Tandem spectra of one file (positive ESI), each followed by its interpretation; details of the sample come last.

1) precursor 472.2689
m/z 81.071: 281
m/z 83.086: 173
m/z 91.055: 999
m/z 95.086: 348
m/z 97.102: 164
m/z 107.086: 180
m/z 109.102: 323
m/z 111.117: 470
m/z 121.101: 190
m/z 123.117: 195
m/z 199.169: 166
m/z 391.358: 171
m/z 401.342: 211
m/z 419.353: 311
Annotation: Ion C27H38NO6+, likely [M+NH4]+ of C27H34O6; structure open. Eluted at 661 s.
Peaks:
- 81.071 = C6H9+
- 83.086 = C6H11+
- 91.055 = C7H7+
- 95.086 = C7H11+
- 97.102 = C7H13+
- 107.086 = C8H11+
- 109.102 = C8H13+
- 111.117 = C8H15+
- 123.117 = C9H15+
- 199.169 = C12H23O2+
Possible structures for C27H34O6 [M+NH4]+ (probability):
- CC(C)C(=O)OCC(C)(C)C(OC(=O)c1ccccc1C(=O)OCc1ccccc1)C(C)C 43%
- CC(C)C(=O)OCC(C)(C)C(OC(=O)c1ccc(C(=O)OCc2ccccc2)cc1)C(C)C 4%
- other 53%

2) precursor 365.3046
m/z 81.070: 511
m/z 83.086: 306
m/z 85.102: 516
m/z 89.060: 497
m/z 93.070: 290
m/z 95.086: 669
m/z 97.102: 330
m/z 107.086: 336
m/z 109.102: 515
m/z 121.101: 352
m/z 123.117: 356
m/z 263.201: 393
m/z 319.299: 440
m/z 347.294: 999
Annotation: Ion formula C23H41O3+; adduct and structure open. Eluted at 660 s.
Peaks:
- 81.070 = C6H9+
- 83.086 = C6H11+
- 85.102 = C6H13+
- 93.070 = C7H9+
- 95.086 = C7H11+
- 97.102 = C7H13+
- 107.086 = C8H11+
- 109.102 = C8H13+
- 123.117 = C9H15+
- 263.201 = C17H27O2+

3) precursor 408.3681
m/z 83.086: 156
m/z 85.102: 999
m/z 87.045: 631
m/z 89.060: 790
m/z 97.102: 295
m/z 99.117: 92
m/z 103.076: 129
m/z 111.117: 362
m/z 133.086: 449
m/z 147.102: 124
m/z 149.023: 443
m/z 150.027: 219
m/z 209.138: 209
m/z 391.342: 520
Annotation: Tentatively 2-[2-[2-(2-tetradecoxyethoxy)ethoxy]ethoxy]ethanol, CCCCCCCCCCCCCCOCCOCCOCCOCCO or a related isomer (C22H46O5, [M+NH4]+). Likely class: Organooxygen compounds. Eluted at 661 s.
Peaks:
- 83.086 = C6H11+
- 85.102 = C6H13+
- 87.045 = C4H7O2+
- 97.102 = C7H13+
- 99.117 = C7H15+
- 103.076 = C5H11O2+
- 111.117 = C8H15+
- 147.102 = C7H15O3+
- 209.138 = C9H21O5+
- 391.342 = C22H47O5+ (loss of NH3)
Possible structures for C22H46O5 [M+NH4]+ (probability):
- 2-[2-[2-(2-tetradecoxyethoxy)ethoxy]ethoxy]ethanol, CCCCCCCCCCCCCCOCCOCCOCCOCCO 5%
- 1-[2-[2-[2-(2-methoxyethoxy)ethoxy]ethoxy]ethoxy]tridecane, CCCCCCCCCCCCCOCCOCCOCCOCCOC 4%
- CCCCCCCCCCCCCOCCCOCCOCCOCCO (in silico) 3%
- other 88%

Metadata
Source given for the study: environmental samples
Instrument: Q Exactive
Storage ph: 2
Setting: coastal seawater pier
Material: seawater extracted on PPL resin
Time: 20 h
Treatment: xenobiotic mix spike
Dose: 100 ng
Title: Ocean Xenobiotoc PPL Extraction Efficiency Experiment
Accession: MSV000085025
